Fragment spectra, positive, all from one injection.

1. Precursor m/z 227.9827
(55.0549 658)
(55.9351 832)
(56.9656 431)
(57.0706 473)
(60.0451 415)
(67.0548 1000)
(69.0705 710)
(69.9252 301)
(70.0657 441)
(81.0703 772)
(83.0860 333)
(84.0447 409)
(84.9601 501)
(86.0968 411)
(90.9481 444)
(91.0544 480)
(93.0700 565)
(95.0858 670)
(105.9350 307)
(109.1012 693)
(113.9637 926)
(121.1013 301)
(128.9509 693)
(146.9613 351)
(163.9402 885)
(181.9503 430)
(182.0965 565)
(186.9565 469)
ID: Reads as iron adduct ion (FeC6H8N2O4+). A better scan would help confirm this. Confidence 0.75. Retention 135 s.

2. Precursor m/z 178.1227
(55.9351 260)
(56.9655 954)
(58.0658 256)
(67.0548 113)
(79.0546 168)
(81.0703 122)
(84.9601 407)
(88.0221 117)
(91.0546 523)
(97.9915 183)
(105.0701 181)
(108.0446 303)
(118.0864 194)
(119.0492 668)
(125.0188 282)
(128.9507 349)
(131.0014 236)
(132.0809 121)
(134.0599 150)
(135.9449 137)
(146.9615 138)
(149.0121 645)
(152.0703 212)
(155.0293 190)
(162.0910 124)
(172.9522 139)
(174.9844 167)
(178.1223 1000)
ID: Ion formula probably C11H16NO+. Much of the strong signal is not assigned to this ion. Retention 138 s.

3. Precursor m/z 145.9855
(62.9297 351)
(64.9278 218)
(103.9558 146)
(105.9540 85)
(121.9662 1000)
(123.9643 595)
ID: Reads as inorganic or metal-containing ion. Confidence 0.80. Retention 136 s.

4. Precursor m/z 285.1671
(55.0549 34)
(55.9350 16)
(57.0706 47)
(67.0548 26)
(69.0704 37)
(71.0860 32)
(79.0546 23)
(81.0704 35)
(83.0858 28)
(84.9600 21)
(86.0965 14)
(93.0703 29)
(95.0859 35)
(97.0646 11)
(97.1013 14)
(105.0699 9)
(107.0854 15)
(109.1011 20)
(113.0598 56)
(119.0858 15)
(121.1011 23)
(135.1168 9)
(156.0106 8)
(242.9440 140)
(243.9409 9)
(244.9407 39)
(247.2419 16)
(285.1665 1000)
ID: Low-mass fragments fit 135.1168 C10H15+, 121.1011 C9H13+, 119.0858 C9H11+, 109.1011 C8H13+, 107.0854 C8H11+, 105.0699 C8H9+, 97.1013 C7H13+, 95.0859 C7H11+, 93.0703 C7H9+, 86.0965 C5H12N+, 83.0858 C6H11+, 81.0704 C6H9+, 79.0546 C6H7+, 71.0860 C5H11+, 69.0704 C5H9+, 67.0548 C5H7+. No confident formula. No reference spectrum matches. Retention 134 s.

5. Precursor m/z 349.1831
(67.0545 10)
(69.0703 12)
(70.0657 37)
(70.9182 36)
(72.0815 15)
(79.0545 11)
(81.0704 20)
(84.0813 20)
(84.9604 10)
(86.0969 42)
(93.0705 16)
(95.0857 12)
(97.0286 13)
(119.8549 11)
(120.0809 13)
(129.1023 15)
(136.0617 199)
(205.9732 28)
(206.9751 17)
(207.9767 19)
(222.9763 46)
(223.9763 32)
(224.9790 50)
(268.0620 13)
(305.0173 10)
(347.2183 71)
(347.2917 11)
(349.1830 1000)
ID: Low-mass fragments fit 136.0617 C5H6N5+, 129.1023 C6H13N2O+, 120.0809 C8H10N+, 97.0286 C5H5O2+, 95.0857 C7H11+, 93.0705 C7H9+, 86.0969 C5H12N+, 84.0813 C5H10N+, 81.0704 C6H9+, 79.0545 C6H7+, 70.0657 C4H8N+, 69.0703 C5H9+. Possible markers: 136.0617 (protonated adenine), 86.0969 (leucine or isoleucine immonium), 70.0657 (proline immonium). No confident formula. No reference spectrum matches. Retention 134 s.

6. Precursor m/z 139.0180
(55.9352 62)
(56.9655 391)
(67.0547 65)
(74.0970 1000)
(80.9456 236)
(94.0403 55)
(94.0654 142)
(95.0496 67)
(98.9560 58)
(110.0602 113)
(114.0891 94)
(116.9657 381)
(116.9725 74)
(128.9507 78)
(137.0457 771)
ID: Reads as inorganic or metal-containing ion. A better scan would help confirm this. Confidence 0.78. Retention 133 s.

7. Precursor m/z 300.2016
(55.0550 381) "C4H7+"
(57.0344 70) "C3H5O+"
(57.0705 560) "C4H9+"
(67.0548 256) "C5H7+"
(69.0705 432) "C5H9+"
(70.0657 89)
(71.0860 224) "C5H11+"
(81.0702 411) "C6H9+"
(83.0861 294) "C6H11+"
(84.9601 211)
(86.0969 169)
(89.0601 568) "C4H9O2+"
(93.0702 201) "C7H9+"
(95.0858 341) "C7H11+"
(97.1016 167) "C7H13+"
(105.0698 76) "C8H9+ (C4H21NO7 lost)"
(107.0855 182) "C8H11+ (C4H19NO7 lost)"
(109.1013 230) "C8H13+ (C4H17NO7 lost)"
(111.1165 140) "C8H15+ (C4H15NO7 lost)"
(121.1012 83) "C9H13+ (C3H17NO7 lost)"
(123.1167 79) "C9H15+ (C3H15NO7 lost)"
(133.0857 253) "C6H13O3+ (C6H17NO4 lost)"
(135.1168 74) "C10H15+ (C2H15NO7 lost)"
(207.9754 349)
(208.9836 418)
(224.9785 1000)
(269.0047 162)
(283.1752 435) "C12H27O7+ (NH3 lost)"
ID: Ion C12H30NO7+, likely [M+NH4]+ of C12H26O7; structure open. A better scan would help confirm this. Confidence 0.71. Retention 132 s.
Ranked candidates for C12H26O7 [M+NH4]+: Hexaethylene glycol, OCCOCCOCCOCCOCCOCCO: 13% | not listed: 87%

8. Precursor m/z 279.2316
(55.0550 207) "C4H7+"
(55.9351 211)
(57.0706 301) "C4H9+"
(67.0548 753) "C5H7+"
(69.0704 289) "C5H9+"
(71.0861 195) "C5H11+"
(79.0548 211) "C6H7+"
(81.0704 715) "C6H9+ (C12H22O2 lost)"
(83.0860 227) "C6H11+ (C12H20O2 lost)"
(84.9601 693)
(91.0547 235) "C7H7+ (C11H24O2 lost)"
(93.0702 274) "C7H9+ (C11H22O2 lost)"
(95.0858 637) "C7H11+ (C11H20O2 lost)"
(97.1017 191) "C7H13+ (C11H18O2 lost)"
(105.0700 145) "C8H9+ (C10H22O2 lost)"
(107.0859 157) "C8H11+ (C10H20O2 lost)"
(109.1013 267) "C8H13+ (C10H18O2 lost)"
(121.1014 159) "C9H13+ (C9H18O2 lost)"
(123.1169 173) "C9H15+ (C9H16O2 lost)"
(149.0231 1000)
(200.9184 183)
(213.9226 316)
(219.0569 156)
(228.9097 181)
(234.9507 279)
(254.9096 414)
(272.9212 180)
(279.2315 323) "precursor"
ID: The ion is C18H31O2+. Confidence 1.00. Retention 131 s.

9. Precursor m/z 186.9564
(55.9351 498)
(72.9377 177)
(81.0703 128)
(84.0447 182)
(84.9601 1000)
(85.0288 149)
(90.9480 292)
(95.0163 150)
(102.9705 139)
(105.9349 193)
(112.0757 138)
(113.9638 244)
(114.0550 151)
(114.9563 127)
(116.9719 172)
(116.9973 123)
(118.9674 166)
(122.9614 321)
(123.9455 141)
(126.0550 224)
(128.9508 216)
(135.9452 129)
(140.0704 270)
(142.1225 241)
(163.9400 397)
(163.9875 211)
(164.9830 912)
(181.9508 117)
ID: Reads as inorganic or metal-containing ion. Confidence 0.80. Retention 134 s.

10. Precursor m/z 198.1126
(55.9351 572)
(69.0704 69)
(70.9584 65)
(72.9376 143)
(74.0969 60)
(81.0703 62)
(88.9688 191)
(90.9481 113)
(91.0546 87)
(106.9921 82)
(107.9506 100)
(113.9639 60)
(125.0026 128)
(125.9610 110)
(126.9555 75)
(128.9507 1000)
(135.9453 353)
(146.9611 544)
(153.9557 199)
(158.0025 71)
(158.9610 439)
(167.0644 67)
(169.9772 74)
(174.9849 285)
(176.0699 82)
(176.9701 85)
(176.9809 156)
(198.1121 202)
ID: Ion formula probably C10H16NO3+. A better scan would help confirm this. Much of the strong signal is not assigned to this ion. Retention 137 s.

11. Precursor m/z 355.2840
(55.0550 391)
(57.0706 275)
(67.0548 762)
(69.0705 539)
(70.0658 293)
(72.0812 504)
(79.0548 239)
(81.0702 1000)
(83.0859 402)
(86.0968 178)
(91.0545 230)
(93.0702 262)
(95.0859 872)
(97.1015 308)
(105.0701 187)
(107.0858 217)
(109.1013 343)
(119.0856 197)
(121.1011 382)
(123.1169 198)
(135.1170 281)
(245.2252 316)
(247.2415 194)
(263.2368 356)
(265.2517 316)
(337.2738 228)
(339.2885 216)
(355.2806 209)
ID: Mass differences fit H2O to 337.2738. Low-mass fragments fit 135.1170 C10H15+, 123.1169 C9H15+, 121.1011 C9H13+, 119.0856 C9H11+, 109.1013 C8H13+, 107.0858 C8H11+, 105.0701 C8H9+, 97.1015 C7H13+, 95.0859 C7H11+, 93.0702 C7H9+, 91.0545 C7H7+, 86.0968 C5H12N+, 83.0859 C6H11+, 81.0702 C6H9+, 79.0548 C6H7+, 72.0812 C4H10N+, 70.0658 C4H8N+, 69.0705 C5H9+, 67.0548 C5H7+. Possible markers: 91.0545 (benzyl or tropylium), 86.0968 (leucine or isoleucine immonium), 70.0658 (proline immonium). No confident formula. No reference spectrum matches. Retention 135 s.

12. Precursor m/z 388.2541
(67.0548 44) "C5H7+"
(70.0657 104)
(70.9971 94)
(72.0812 58)
(84.0811 47)
(86.0969 98)
(89.0601 1000) "C4H9O2+ (*CCOCCO)"
(133.0860 495) "C6H13O3+ (*CCOCCOCCO)"
(177.1120 209) "C8H17O4+ (*CCOCCOCCOCCO)"
(207.9753 61)
(371.2268 407)
(372.2305 41)
ID: [M+NH4]+ of C16H34O9, probably Octaethylene glycol, OCCOCCOCCOCCOCCOCCOCCOCCO. Confidence 0.88. Retention 135 s.
Ranked candidates for C16H34O9 [M+NH4]+: Octaethylene glycol, OCCOCCOCCOCCOCCOCCOCCOCCO: 88% | not listed: 12%

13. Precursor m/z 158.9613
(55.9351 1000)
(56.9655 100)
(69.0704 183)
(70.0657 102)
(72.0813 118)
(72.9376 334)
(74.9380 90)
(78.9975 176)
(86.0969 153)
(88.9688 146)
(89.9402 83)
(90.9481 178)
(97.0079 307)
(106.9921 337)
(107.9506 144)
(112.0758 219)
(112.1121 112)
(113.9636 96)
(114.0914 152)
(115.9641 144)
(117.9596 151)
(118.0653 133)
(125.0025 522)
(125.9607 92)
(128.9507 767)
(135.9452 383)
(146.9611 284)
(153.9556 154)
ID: Reads as inorganic or metal-containing ion. Confidence 0.80. Retention 137 s.

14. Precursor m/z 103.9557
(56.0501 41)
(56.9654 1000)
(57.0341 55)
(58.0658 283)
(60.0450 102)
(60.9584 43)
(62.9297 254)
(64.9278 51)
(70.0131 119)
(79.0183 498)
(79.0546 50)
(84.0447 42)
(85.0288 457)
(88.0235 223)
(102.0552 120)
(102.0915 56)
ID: No confident formula. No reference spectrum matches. Retention 137 s.

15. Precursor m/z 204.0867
(55.0549 132) "C4H7+ (C4H7NO5 lost)"
(56.9655 88)
(60.0451 1000) "C2H6NO+ (C6H8O4 lost)"
(67.0548 350) "C5H7+ (C3H7NO5 lost)"
(69.0704 71) "C5H9+ (C3H5NO5 lost)"
(77.0057 247)
(79.0548 71) "C6H7+ (C2H7NO5 lost)"
(81.0339 108) "C5H5O+ (C3H9NO4 lost)"
(81.0702 126) "C6H9+ (C2H5NO5 lost)"
(84.0447 106) "C4H6NO+ (C4H8O4 lost)"
(84.9601 106)
(85.0287 74) "C4H5O2+ (C4H9NO3 lost)"
(86.0969 103) "C5H12N+ (C3H2O5 lost)"
(91.0547 134) "C7H7+ (CH7NO5 lost)"
(93.0702 92) "C7H9+ (CH5NO5 lost)"
(95.0162 684)
(105.0702 129)
(107.0859 100)
(109.1012 190)
(117.0700 83)
(119.0856 83)
(126.0551 95) "C6H8NO2+ (C2H6O3 lost)"
(128.9506 86)
(147.0802 78)
(161.0624 141)
(184.1329 88)
(185.0990 129)
(204.0856 85) "precursor"
ID: The ion is C8H14NO5+. A better scan would help confirm this. Confidence 0.97. Retention 135 s.
Ranked candidates for C8H15NO6 [M+H-H2O]+: N-Acetyl-glucopyranosylamine, CC(=O)NC1OC(CO)C(O)C(O)C1O: 9% | N-acetylglucosamine, CC(=O)NC1C(O)OC(CO)C(O)C1O: 3% | not listed: 88%

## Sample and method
Acquired on: Q Exactive Plus
Method: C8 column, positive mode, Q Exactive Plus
Run type: pooled QC
Project: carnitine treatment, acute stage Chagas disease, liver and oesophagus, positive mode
